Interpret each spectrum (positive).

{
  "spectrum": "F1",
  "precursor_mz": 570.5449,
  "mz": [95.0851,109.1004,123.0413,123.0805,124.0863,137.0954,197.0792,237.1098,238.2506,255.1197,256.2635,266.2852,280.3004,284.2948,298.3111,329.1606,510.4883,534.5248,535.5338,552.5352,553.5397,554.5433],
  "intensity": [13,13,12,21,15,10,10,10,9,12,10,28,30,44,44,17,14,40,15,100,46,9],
  "annotation": ["C7H11+","C8H13+","","","","C9H13O+","","","","","C16H34NO+","","","C18H38NO+","","","C32H64NO3+ (loss of C3H8O)","C35H68NO2+ (loss of 2 H2O)","","C35H70NO3+ (loss of H2O)","",""]
}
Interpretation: Probably Cer 35:0;O3, C35H71NO4, as [M+H]+. Confidence 0.76. Elutes at 11.0 min.

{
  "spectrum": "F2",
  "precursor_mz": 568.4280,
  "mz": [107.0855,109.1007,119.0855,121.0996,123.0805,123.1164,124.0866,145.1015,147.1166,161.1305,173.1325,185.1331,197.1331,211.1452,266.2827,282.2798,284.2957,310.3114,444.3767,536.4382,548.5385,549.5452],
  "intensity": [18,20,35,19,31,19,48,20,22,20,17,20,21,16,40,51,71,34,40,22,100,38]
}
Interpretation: Small ions: 173.1325 C13H17+, 147.1166 C11H15+, 124.0866 C6H10N3+, 123.1164 C9H15+, 119.0855 C9H11+, 109.1007 C8H13+, 107.0855 C8H11+. No formula scored well. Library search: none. Elutes at 11.5 min.

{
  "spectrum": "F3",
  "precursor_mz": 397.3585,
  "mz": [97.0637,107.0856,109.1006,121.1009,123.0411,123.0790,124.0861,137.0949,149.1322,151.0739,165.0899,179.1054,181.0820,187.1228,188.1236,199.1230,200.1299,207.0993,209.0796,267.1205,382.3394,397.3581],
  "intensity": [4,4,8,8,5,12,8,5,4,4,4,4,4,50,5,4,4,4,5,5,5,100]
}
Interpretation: Small ions: 149.1322 C11H17+, 109.1006 C8H13+, 107.0856 C8H11+. Candidate ion formulas, none certain: C27H45N2+ 0.19. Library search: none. Elutes at 11.3 min.

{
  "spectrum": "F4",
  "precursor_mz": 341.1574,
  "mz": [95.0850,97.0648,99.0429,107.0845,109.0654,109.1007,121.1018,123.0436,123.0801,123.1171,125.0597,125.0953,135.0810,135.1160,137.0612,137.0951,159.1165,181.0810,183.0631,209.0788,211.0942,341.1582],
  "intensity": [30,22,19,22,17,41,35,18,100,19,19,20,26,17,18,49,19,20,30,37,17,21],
  "annotation": ["C7H11+","C6H9O+","","C8H11+","C7H9O+","C8H13+","","","","C9H15+","C7H9O2+","C8H13O+","C9H11O+","C10H15+","","C9H13O+","C12H15+","","C7H12NaO4+","","C9H16NaO4+","precursor"]
}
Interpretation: Ion formula probably C15H26NaO7+. Another ion of the same compound would help confirm this. Confidence 0.83. Elutes at 11.0 min.

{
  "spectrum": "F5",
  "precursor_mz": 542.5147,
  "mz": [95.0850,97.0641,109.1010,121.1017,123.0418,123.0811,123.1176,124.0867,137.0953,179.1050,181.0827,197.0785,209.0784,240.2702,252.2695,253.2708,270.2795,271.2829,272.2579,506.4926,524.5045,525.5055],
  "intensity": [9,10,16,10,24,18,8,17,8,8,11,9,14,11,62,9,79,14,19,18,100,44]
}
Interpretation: Ion formula C33H68NO4+; adduct and structure open. This scan alone may not settle the call. Elutes at 10.7 min.

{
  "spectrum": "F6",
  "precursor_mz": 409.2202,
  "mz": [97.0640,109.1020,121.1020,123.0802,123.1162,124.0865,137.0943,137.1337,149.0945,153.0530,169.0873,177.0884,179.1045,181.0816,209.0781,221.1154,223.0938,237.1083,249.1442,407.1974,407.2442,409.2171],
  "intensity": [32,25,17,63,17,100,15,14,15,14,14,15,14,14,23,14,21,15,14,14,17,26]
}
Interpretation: Small ions: 124.0865 C6H10N3+, 123.1162 C9H15+. No formula scored well. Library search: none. Elutes at 11.5 min.

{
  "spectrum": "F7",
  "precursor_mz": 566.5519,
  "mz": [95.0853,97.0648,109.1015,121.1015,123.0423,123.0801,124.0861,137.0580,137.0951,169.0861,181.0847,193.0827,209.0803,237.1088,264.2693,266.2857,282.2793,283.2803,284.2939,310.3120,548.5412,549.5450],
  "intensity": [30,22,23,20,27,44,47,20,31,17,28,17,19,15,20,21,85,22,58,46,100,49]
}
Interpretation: Ion formula probably C36H72NO3+. Elutes at 11.6 min.

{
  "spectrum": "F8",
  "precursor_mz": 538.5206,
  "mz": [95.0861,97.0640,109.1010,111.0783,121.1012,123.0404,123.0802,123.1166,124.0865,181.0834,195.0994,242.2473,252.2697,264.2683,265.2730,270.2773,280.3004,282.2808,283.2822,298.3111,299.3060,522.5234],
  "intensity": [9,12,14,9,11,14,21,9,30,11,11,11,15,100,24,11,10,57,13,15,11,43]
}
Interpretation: Tentatively the lipid Cer 34:1;O2 (C34H67NO3, [M+H]+). Elutes at 11.2 min.

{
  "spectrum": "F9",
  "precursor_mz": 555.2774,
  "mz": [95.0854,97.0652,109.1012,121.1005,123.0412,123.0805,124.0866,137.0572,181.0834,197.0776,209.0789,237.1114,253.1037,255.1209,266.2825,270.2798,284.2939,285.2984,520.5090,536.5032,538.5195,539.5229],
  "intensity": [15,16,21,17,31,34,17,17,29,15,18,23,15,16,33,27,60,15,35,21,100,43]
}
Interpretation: Small ions: 124.0866 C6H10N3+, 109.1012 C8H13+, 95.0854 C7H11+. No formula scored well. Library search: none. Elutes at 10.6 min.

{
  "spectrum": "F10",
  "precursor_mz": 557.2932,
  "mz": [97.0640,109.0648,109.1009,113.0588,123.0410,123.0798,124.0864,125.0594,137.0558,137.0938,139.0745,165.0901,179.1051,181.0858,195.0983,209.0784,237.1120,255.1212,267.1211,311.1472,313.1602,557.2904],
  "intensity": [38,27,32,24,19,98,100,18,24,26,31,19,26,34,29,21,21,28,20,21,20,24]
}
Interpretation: Small ions: 125.0594 C7H9O2+, 124.0864 C6H10N3+, 109.1009 C8H13+, 109.0648 C7H9O+. No formula scored well. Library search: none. Elutes at 11.4 min.

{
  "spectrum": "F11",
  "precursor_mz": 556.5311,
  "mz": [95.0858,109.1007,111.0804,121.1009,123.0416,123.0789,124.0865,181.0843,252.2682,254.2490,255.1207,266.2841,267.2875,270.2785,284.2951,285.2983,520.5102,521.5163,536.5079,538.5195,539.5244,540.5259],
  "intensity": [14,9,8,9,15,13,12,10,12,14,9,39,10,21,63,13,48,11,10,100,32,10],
  "annotation": ["C7H11+","C8H13+","C7H11O+","","","","","","C17H34N+","","","C18H36N+","","C17H36NO+","C18H38NO+","","","","","C34H68NO3+ (loss of H2O)","",""]
}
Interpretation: Probably Cer 34:0;O3, C34H69NO4, as [M+H]+. Confidence 0.82. Elutes at 10.7 min.

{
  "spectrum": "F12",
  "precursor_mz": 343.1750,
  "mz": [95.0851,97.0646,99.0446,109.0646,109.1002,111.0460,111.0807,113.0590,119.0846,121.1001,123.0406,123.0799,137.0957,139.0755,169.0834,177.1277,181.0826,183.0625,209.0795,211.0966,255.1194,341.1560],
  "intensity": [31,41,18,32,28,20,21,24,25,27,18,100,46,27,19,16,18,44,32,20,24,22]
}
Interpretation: Small ions: 139.0755 C8H11O2+, 137.0957 C9H13O+, 111.0807 C7H11O+, 109.0646 C7H9O+, 97.0646 C6H9O+, 95.0851 C7H11+. No formula scored well. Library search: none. Elutes at 10.8 min.

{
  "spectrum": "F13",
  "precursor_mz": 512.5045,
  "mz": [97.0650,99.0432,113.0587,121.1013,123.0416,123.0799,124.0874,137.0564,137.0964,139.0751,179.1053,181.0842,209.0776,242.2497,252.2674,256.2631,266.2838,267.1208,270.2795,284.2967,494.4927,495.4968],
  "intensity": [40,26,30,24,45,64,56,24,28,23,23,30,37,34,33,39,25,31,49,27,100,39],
  "annotation": ["C6H9O+","C5H7O2+","C6H9O2+","","","","","","C9H13O+","C8H11O2+","","","","","C17H34N+","C16H34NO+","C18H36N+","","C17H36NO+","","C32H64NO2+ (loss of H2O)",""]
}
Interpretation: Ion formula probably C32H66NO3+. Confidence 0.80. Elutes at 10.8 min.

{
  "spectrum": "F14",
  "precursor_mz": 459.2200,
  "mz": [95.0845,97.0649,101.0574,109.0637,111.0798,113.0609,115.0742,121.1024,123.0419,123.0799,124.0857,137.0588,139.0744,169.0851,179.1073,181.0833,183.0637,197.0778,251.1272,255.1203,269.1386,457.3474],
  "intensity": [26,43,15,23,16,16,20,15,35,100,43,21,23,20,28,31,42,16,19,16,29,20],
  "annotation": ["C7H11+","C6H9O+","","C7H9O+","C7H11O+","","C6H11O2+","","","","","","C8H11O2+","C9H13O3+","C11H15O2+","","","","C14H19O4+","","C14H21O5+",""]
}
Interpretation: Ion formula probably C20H36NaO10+. Another ion of the same compound would help confirm this. Confidence 0.74. Elutes at 11.5 min.

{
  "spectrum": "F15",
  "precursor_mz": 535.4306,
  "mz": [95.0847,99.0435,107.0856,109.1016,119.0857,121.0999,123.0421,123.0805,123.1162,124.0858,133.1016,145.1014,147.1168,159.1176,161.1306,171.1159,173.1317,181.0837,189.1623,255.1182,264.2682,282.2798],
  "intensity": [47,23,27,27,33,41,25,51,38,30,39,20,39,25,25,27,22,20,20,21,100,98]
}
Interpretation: Small ions: 173.1317 C13H17+, 147.1168 C11H15+, 145.1014 C11H13+, 123.1162 C9H15+, 119.0857 C9H11+, 107.0856 C8H11+, 99.0435 C5H7O2+. No formula scored well. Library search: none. Elutes at 11.1 min.

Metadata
Species named by the depositors: Homo sapiens
MS platform: maXis
Study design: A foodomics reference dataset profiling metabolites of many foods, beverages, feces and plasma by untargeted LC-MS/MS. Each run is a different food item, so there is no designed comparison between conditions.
Extract: ethanol
Method: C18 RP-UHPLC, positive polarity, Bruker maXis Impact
Title: CIAO C18-LC-MS/MS Positive Polarity
Keywords: fecal, plasma, food
